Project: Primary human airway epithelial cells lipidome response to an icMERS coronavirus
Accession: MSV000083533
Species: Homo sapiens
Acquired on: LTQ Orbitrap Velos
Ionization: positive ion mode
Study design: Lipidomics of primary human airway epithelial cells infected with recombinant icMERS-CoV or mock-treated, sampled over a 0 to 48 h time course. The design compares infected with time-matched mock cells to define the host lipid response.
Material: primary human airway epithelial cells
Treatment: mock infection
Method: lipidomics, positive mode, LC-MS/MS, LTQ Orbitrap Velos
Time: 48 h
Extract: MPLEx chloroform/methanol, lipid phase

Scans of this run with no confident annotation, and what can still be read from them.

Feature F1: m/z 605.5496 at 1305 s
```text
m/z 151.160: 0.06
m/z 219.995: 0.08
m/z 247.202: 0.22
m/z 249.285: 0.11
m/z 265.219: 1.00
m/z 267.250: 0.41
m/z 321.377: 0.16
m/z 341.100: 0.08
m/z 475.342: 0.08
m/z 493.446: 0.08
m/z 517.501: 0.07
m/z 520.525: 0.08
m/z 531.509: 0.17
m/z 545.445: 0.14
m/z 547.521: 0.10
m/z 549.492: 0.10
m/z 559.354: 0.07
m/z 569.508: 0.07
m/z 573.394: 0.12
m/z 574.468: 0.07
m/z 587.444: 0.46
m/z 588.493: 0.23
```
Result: The ion is C39H73O4+. This scan alone may not settle the call. Much of the strong signal is not assigned to this ion.

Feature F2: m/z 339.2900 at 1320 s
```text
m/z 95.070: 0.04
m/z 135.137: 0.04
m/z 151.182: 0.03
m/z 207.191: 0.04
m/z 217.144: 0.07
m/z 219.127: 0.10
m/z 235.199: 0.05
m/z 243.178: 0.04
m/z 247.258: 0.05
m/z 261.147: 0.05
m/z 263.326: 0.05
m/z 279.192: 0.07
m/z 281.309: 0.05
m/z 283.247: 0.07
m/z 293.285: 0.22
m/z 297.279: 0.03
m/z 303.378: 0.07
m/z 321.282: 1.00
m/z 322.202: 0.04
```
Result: Losses from the precursor: CH2O2 to 293.285. Ion formula probably C21H39O3+. This scan alone may not settle the call.

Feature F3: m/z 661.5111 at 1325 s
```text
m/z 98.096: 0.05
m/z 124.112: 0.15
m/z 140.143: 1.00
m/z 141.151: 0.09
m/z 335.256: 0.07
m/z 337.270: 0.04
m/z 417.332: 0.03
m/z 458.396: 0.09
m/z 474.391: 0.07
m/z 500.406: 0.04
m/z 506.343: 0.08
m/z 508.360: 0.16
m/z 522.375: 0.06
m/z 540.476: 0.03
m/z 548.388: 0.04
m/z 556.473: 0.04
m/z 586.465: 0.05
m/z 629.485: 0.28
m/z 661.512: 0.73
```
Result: Losses from the precursor: CH4O to 629.485. Low-mass fragments fit 140.143 C9H18N+, 124.112 C8H14N+. Formula: undetermined. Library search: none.

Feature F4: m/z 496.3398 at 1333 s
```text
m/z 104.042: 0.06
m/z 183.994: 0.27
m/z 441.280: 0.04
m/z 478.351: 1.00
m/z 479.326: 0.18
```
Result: The ion is C24H51NO7P+. This scan alone may not settle the call. Much of the strong signal is not assigned to this ion.

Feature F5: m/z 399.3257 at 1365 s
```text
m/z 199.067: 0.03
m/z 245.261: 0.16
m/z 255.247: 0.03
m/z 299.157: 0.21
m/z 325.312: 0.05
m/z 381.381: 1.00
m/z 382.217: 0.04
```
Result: The ion is C27H43O2+. This scan alone may not settle the call. Much of the strong signal is not assigned to this ion.

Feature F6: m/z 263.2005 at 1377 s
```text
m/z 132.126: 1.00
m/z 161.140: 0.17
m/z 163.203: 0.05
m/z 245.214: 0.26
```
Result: The ion is C17H27O2+. This scan alone may not settle the call. Much of the strong signal is not assigned to this ion.

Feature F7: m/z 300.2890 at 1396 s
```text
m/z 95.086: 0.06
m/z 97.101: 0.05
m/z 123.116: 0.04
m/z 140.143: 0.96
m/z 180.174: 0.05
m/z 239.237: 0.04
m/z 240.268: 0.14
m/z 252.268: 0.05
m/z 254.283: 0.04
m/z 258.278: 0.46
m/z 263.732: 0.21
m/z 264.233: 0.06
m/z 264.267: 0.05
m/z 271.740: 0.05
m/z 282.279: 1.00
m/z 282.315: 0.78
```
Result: Losses from the precursor: H2O to 282.279, C2H2O to 258.278, C2H4O2 to 240.268. Fragment formulas: 282.279 C18H36NO+, 258.278 C16H36NO+, 252.268 C17H34N+, 240.268 C16H34N+, 140.143 C9H18N+, 95.086 C7H11+. Likely formula C18H37NO2 ([M+H]+, ion C18H38NO2+).
Ranked candidates for C18H37NO2 [M+H]+: N-(16-hydroxyhexadecyl)acetamide, CC(=O)NCCCCCCCCCCCCCCCCO: 0.26; none of these: 0.74

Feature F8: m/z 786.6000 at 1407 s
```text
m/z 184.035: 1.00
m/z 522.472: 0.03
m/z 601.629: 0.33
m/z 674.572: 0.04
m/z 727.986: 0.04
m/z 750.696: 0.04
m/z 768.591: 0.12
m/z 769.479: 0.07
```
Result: Losses from the precursor: H2O to 768.591. Ion formula probably C44H85NO8P+.

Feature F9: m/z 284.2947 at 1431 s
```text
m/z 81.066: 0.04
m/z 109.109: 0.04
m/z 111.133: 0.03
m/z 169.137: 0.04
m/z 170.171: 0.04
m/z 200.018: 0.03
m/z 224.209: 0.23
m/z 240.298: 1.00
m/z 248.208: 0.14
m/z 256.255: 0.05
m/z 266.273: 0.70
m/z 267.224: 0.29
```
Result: Ion formula probably C18H38NO+. Much of the strong signal is not assigned to this ion.

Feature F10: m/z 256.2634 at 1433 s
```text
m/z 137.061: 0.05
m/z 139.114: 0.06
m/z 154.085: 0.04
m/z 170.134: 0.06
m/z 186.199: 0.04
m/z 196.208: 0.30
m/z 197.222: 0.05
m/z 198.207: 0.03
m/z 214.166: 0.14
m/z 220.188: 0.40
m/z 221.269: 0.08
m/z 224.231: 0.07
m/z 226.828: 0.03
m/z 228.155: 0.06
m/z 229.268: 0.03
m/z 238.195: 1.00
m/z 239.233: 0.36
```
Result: Ion formula probably C16H34NO+. Much of the strong signal is not assigned to this ion.

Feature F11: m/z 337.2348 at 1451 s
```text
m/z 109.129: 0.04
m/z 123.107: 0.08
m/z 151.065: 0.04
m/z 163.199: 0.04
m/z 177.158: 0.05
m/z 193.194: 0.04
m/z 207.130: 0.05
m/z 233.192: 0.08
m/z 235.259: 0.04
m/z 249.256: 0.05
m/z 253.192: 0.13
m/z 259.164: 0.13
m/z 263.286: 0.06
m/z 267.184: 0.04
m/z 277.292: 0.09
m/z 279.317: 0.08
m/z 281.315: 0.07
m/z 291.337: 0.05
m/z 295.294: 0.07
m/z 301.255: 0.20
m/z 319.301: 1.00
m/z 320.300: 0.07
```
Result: Ion formula probably C18H34NaO4+. This ion alone may not settle the call. Much of the strong signal is not assigned to this ion.

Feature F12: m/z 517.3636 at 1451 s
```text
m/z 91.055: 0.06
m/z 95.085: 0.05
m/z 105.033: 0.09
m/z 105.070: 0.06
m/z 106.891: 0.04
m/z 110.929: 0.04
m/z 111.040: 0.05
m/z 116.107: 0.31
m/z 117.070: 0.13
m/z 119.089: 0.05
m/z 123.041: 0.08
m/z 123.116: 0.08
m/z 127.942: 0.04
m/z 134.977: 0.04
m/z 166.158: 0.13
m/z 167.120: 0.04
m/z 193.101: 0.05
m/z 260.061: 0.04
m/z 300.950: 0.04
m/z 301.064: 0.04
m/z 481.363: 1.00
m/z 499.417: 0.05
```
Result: Low-mass fragments fit 166.158 C11H20N+, 117.070 C9H9+, 116.107 C6H14NO+. Ranked ion formulas (unconfirmed): C30H49N2O5+ (score 0.32, explains 71%). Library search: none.

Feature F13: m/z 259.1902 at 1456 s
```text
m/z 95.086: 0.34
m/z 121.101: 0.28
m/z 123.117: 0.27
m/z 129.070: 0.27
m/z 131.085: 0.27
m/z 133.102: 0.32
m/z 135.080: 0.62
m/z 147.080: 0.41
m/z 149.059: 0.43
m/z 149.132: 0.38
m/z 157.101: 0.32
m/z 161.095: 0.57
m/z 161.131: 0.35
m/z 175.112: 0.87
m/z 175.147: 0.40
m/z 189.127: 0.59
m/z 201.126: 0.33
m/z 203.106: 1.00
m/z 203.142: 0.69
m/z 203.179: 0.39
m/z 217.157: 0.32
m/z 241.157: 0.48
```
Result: Low-mass fragments fit 123.117 C9H15+, 95.086 C7H11+. Formula: undetermined. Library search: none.

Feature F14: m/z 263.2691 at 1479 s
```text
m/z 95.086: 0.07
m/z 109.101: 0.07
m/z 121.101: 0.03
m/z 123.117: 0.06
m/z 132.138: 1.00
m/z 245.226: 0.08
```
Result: Fragments: 132.138 C7H18NO+, 123.117 C9H15+, 109.101 C8H13+, 95.086 C7H11+. Ion formula probably C14H35N2O2+.

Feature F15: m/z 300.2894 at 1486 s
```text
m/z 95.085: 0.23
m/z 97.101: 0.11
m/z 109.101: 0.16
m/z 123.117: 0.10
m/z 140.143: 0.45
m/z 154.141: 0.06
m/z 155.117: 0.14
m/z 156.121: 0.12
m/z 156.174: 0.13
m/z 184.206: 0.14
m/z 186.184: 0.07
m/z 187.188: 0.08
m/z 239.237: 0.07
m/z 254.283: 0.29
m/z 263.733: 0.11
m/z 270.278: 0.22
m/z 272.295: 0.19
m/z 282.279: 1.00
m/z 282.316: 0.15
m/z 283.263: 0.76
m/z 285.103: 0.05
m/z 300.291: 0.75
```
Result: Losses from the precursor: NH3 to 283.263, H2O to 282.279, CH2O to 270.278, CH2O2 to 254.283. Assigned ions: 283.263 C18H35O2+, 282.279 C18H36NO+, 270.278 C17H36NO+, 254.283 C17H36N+, 140.143 C9H18N+, 95.085 C7H11+. [M+H]+ of C18H37NO2; a weak lead is Palmitoylethanolamide, CCCCCCCCCCCCCCCC(=O)NCCO or something close to it. Likely class: Organonitrogen compounds.
Ranked candidates for C18H37NO2 [M+H]+: Palmitoylethanolamide, CCCCCCCCCCCCCCCC(=O)NCCO: 0.56; 2-aminoethyl hexadecanoate, CCCCCCCCCCCCCCCC(=O)OCCN: 0.03; none of these: 0.41
